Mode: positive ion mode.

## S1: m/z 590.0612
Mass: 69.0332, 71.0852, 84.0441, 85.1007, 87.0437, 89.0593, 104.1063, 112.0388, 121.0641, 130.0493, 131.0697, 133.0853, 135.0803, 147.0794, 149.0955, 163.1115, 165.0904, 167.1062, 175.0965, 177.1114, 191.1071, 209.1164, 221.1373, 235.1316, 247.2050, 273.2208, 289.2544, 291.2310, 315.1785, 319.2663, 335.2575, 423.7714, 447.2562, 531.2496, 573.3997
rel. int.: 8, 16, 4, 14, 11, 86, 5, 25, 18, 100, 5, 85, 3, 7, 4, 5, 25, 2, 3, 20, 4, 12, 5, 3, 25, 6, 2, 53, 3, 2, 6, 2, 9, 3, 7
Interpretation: Fragments with one fitting formula: 133.0853 C6H13O3+, 130.0493 C5H8NO3+, 121.0641 C8H9O+, 112.0388 C5H6NO2+, 104.1063 C5H14NO+, 89.0593 C4H9O2+, 87.0437 C4H7O2+, 85.1007 C6H13+, 71.0852 C5H11+, 69.0332 C4H5O+. Observed at 917 s.

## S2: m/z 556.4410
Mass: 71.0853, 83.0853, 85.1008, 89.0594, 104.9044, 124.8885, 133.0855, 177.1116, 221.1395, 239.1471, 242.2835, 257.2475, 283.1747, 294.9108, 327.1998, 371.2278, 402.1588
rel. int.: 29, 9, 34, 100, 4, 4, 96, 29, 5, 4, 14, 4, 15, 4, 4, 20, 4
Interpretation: [M+NH4]+ of C28H58O9; a weak lead is Octaethylene glycol monododecyl ether, CCCCCCCCCCCCOCCOCCOCCOCCOCCOCCOCCOCCO or something close to it. Likely class: Organooxygen compounds. (p = 0.55). Observed at 917 s.
Ranked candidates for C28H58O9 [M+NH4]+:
Octaethylene glycol monododecyl ether, CCCCCCCCCCCCOCCOCCOCCOCCOCCOCCOCCOCCO: 0.55
not listed: 0.45
Fragment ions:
371.2278 C16H35O9+
327.1998 C14H31O8+
283.1747 C12H27O7+
257.2475 C16H33O2+
242.2835 C16H36N+
177.1116 C8H17O4+
133.0855 C6H13O3+
89.0594 C4H9O2+
85.1008 C6H13+
83.0853 C6H11+
71.0853 C5H11+

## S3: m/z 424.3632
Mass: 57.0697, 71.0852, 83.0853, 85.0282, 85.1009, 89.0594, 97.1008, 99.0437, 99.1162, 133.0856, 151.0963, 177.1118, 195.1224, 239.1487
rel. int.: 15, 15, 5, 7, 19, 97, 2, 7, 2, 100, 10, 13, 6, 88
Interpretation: Likely Laureth-5, CCCCCCCCCCCCOCCOCCOCCOCCOCCO or a close isomer (C22H46O6, [M+NH4]+). Likely class: Organooxygen compounds. (p = 0.76). Observed at 918 s.
Ranked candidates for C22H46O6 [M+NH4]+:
Laureth-5, CCCCCCCCCCCCOCCOCCOCCOCCOCCO: 0.48
CCCCCCCCCCC(C)OCCOCCOCCOCCOCCO: 0.17
CCCCCCCCCC(CC)OCCOCCOCCOCCOCCO: 0.09
CCCCCCCC(CCCC)OCCOCCOCCOCCOCCO: 0.04
not listed: 0.22
Fragment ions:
239.1487 C10H23O6+
195.1224 C8H19O5+
151.0963 C6H15O4+
99.0437 C5H7O2+
85.1009 C6H13+
85.0282 C4H5O2+
83.0853 C6H11+
71.0852 C5H11+
57.0697 C4H9+

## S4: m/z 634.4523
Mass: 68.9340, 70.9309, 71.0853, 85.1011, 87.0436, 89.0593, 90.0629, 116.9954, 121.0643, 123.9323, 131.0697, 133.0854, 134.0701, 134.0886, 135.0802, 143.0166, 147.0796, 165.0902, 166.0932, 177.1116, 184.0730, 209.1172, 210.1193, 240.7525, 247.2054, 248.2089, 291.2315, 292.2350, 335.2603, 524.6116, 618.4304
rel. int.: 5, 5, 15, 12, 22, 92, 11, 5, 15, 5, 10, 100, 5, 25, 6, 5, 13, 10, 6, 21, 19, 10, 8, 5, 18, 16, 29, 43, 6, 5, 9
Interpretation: [M+NH4]+ of C33H60O10; best candidate, uncertain: Nonoxynol-9, CCCCCCCCCc1ccc(OCCOCCOCCOCCOCCOCCOCCOCCOCCO)cc1. Likely class: Phenol ethers. (p = 0.59). Observed at 918 s.
Ranked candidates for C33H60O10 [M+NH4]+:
Nonoxynol-9, CCCCCCCCCc1ccc(OCCOCCOCCOCCOCCOCCOCCOCCOCCO)cc1: 0.59
CCC(C)CCC(CC)c1ccc(OCCOCCOCCOCCOCCOCCOCCOCCOCCO)cc1: 0.06
CCC(C)CC(C)(CC)c1ccc(OCCOCCOCCOCCOCCOCCOCCOCCOCCO)cc1: 0.05
CCCCCCCCCc1ccccc1OCCOCCOCCOCCOCCOCCOCCOCCOCCO: 0.03
not listed: 0.27
Fragment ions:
291.2315 C19H31O2+
247.2054 C17H27O+
209.1172 C12H17O3+
184.0730 C9H12O4+•
177.1116 C8H17O4+
165.0902 C10H13O2+
147.0796 C10H11O+
135.0802 C9H11O+
133.0854 C6H13O3+
131.0697 C6H11O3+
121.0643 C8H9O+
89.0593 C4H9O2+
87.0436 C4H7O2+
85.1011 C6H13+
71.0853 C5H11+

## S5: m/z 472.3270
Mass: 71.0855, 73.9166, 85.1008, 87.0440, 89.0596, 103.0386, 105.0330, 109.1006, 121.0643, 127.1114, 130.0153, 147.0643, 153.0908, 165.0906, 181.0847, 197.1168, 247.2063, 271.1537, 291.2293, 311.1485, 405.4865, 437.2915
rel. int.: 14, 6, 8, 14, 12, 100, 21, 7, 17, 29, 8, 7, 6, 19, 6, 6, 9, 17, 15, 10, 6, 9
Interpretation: [M+NH4]+ of C25H42O7; a weak lead is CCCCCCCCCc1ccc(OCCOCCOCCOCCOCC(=O)O)cc1 or something close to it. (p = 0.51). Observed at 918 s.
Ranked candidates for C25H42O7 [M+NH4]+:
CCCCCCCCCc1ccc(OCCOCCOCCOCCOCC(=O)O)cc1: 0.39
CCC(C)CCC(CC)c1ccc(OCCOCCOCCOCCOCC(=O)O)cc1: 0.05
not listed: 0.56
Fragment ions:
271.1537 C14H23O5+
197.1168 C11H17O3+
181.0847 C10H13O3+
165.0906 C10H13O2+
153.0908 C9H13O2+
147.0643 C6H11O4+
127.1114 C8H15O+
121.0643 C8H9O+
109.1006 C8H13+
105.0330 C7H5O+
103.0386 C4H7O3+
87.0440 C4H7O2+
85.1008 C6H13+
71.0855 C5H11+

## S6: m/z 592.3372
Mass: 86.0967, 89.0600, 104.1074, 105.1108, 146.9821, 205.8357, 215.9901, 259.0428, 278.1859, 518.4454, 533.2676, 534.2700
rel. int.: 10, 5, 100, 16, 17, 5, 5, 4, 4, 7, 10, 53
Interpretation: C30H52NNaO7P+; most likely C30H52NO7P as [M+Na]+. No structure assigned. (p = 0.84). Observed at 918 s.
Fragment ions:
534.2700 C27H44NaO7P+•
146.9821 C2H5NaO4P+
104.1074 C5H14NO+
86.0967 C5H12N+

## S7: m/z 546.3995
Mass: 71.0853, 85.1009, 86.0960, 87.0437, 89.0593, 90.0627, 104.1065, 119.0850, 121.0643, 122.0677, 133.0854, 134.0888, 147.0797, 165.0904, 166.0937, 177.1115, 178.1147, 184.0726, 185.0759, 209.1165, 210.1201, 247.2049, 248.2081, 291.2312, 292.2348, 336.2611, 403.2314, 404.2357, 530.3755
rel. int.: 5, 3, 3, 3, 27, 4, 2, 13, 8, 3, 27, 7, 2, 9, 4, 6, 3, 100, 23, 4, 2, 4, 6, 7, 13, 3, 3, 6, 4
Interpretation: Fragments with one fitting formula: 133.0854 C6H13O3+, 121.0643 C8H9O+, 119.0850 C9H11+, 89.0593 C4H9O2+. Observed at 919 s.

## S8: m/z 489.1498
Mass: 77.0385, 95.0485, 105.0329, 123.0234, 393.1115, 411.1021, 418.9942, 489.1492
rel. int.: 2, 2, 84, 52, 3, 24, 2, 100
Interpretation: Ion formula probably C32H22FO4+. (p = 0.57). Observed at 919 s.
Fragment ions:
489.1492 precursor
411.1021 C26H16FO4+ loss of C6H6
393.1115 C26H17O4+ loss of C6H5F
105.0329 C7H5O+

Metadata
Sample origin: Homo sapiens
Mass spectrometer: Orbitrap Eclipse
Study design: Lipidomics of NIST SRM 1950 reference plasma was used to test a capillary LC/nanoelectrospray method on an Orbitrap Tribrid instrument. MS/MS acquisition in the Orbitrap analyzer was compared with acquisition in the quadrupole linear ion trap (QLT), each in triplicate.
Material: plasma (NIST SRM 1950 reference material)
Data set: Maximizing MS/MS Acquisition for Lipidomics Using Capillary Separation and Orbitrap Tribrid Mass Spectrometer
Keywords: lipidomics, nanoLC, tribrid instrument
